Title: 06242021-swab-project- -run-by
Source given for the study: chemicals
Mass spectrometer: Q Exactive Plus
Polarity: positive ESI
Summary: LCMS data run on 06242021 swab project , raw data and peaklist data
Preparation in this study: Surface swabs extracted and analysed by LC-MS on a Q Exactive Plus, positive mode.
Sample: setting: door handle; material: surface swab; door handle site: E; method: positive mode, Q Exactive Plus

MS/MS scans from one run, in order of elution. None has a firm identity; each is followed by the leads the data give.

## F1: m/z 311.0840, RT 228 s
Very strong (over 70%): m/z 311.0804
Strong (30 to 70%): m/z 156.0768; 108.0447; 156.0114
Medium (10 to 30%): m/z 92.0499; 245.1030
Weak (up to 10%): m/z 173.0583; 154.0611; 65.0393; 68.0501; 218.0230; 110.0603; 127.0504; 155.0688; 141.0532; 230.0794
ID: Likely Sulfadimethoxine, COc1cc(NS(=O)(=O)c2ccc(N)cc2)nc(OC)n1 or a close isomer (C12H14N4O4S, [M+H]+).
Fragment ions: 65.0393 C5H5+; 68.0501 C4H6N+; 92.0499 C6H6N+; 108.0447 C6H6NO+; 110.0603 C6H8NO+; 127.0504 C5H7N2O2+; 154.0611 C6H8N3O2+; 156.0114 C6H6NO2S+; 156.0768 C6H10N3O2+; 173.0583 C9H7N3O+•; 218.0230 C6H8N3O4S+ (loss of C6H7N); 245.1030 C12H13N4O2+ (loss of H2O2S); 311.0804 C12H15N4O4S+ precursor
Structure candidates for C12H14N4O4S [M+H]+, most likely first: Sulfadimethoxine, COc1cc(NS(=O)(=O)c2ccc(N)cc2)nc(OC)n1 (0.37); Sulfadoxine, COc1ncnc(NS(=O)(=O)c2ccc(N)cc2)c1OC (0.11); sulphamoprine, COc1cc(OC)nc(NS(=O)(=O)c2ccc(N)cc2)n1 (0.04); not listed (0.48)

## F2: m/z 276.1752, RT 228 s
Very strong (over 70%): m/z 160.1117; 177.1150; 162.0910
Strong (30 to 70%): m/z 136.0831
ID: Composition C20H22N+; not identified further. A better scan would help confirm this.

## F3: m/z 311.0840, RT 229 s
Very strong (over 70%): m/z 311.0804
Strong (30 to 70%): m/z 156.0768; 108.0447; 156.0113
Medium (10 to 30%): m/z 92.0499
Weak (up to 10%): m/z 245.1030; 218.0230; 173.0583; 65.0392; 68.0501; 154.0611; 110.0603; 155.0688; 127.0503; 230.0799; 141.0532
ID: Likely Sulfadimethoxine, COc1cc(NS(=O)(=O)c2ccc(N)cc2)nc(OC)n1 or a close isomer (C12H14N4O4S, [M+H]+).
Fragment ions: 65.0392 C5H5+; 68.0501 C4H6N+; 92.0499 C6H6N+; 108.0447 C6H6NO+; 110.0603 C6H8NO+; 127.0503 C5H7N2O2+; 154.0611 C6H8N3O2+; 156.0113 C6H6NO2S+; 156.0768 C6H10N3O2+; 173.0583 C9H7N3O+•; 218.0230 C6H8N3O4S+ (loss of C6H7N); 245.1030 C12H13N4O2+ (loss of H2O2S); 311.0804 C12H15N4O4S+ precursor
Structure candidates for C12H14N4O4S [M+H]+, most likely first: Sulfadimethoxine, COc1cc(NS(=O)(=O)c2ccc(N)cc2)nc(OC)n1 (0.37); Sulfadoxine, COc1ncnc(NS(=O)(=O)c2ccc(N)cc2)c1OC (0.11); sulphamoprine, COc1cc(OC)nc(NS(=O)(=O)c2ccc(N)cc2)n1 (0.04); not listed (0.48)

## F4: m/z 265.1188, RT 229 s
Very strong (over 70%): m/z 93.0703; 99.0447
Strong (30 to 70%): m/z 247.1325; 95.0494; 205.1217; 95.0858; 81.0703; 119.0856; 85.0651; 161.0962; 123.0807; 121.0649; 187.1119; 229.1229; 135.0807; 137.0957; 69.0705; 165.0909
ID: Composition C13H17N2O4+; not identified further. A better scan would help confirm this.
Fragment ions: 69.0705 C5H9+; 81.0703 C6H9+; 85.0651 C5H9O+; 93.0703 C7H9+; 95.0494 C6H7O+; 95.0858 C7H11+; 99.0447 C5H7O2+; 119.0856 C9H11+; 121.0649 C8H9O+; 123.0807 C8H11O+; 135.0807 C9H11O+; 137.0957 C9H13O+; 161.0962 C11H13O+; 165.0909 C10H13O2+

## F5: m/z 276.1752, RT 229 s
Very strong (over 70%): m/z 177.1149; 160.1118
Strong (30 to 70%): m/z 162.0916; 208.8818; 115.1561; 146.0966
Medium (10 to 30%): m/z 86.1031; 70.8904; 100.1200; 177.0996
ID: Composition C20H22N+; not identified further. A better scan would help confirm this.

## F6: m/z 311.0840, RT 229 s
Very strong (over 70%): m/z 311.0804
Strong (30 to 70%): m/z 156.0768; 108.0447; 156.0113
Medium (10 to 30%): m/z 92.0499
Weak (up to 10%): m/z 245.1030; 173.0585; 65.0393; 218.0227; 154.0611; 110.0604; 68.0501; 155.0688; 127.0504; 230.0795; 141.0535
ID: Likely Sulfadimethoxine, COc1cc(NS(=O)(=O)c2ccc(N)cc2)nc(OC)n1 or a close isomer (C12H14N4O4S, [M+H]+).
Fragment ions: 65.0393 C5H5+; 68.0501 C4H6N+; 92.0499 C6H6N+; 108.0447 C6H6NO+; 110.0604 C6H8NO+; 127.0504 C5H7N2O2+; 154.0611 C6H8N3O2+; 156.0113 C6H6NO2S+; 156.0768 C6H10N3O2+; 173.0585 C9H7N3O+•; 218.0227 C6H8N3O4S+ (loss of C6H7N); 245.1030 C12H13N4O2+ (loss of H2O2S); 311.0804 C12H15N4O4S+ precursor
Structure candidates for C12H14N4O4S [M+H]+, most likely first: Sulfadimethoxine, COc1cc(NS(=O)(=O)c2ccc(N)cc2)nc(OC)n1 (0.37); Sulfadoxine, COc1ncnc(NS(=O)(=O)c2ccc(N)cc2)c1OC (0.11); sulphamoprine, COc1cc(OC)nc(NS(=O)(=O)c2ccc(N)cc2)n1 (0.04); not listed (0.48)

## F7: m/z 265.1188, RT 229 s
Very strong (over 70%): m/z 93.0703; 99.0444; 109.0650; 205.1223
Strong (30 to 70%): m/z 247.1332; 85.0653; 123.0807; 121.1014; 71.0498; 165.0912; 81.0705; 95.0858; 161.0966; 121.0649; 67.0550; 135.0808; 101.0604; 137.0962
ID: Composition C13H17N2O4+; not identified further. A better scan would help confirm this.
Fragment ions: 67.0550 C5H7+; 71.0498 C4H7O+; 81.0705 C6H9+; 85.0653 C5H9O+; 93.0703 C7H9+; 95.0858 C7H11+; 99.0444 C5H7O2+; 101.0604 C5H9O2+; 109.0650 C7H9O+; 121.0649 C8H9O+; 121.1014 C9H13+; 123.0807 C8H11O+; 135.0808 C9H11O+; 137.0962 C9H13O+; 161.0966 C11H13O+; 165.0912 C10H13O2+

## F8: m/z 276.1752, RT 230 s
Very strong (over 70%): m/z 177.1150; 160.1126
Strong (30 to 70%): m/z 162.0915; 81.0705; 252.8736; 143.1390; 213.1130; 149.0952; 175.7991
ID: Composition C20H22N+; not identified further. A better scan would help confirm this.
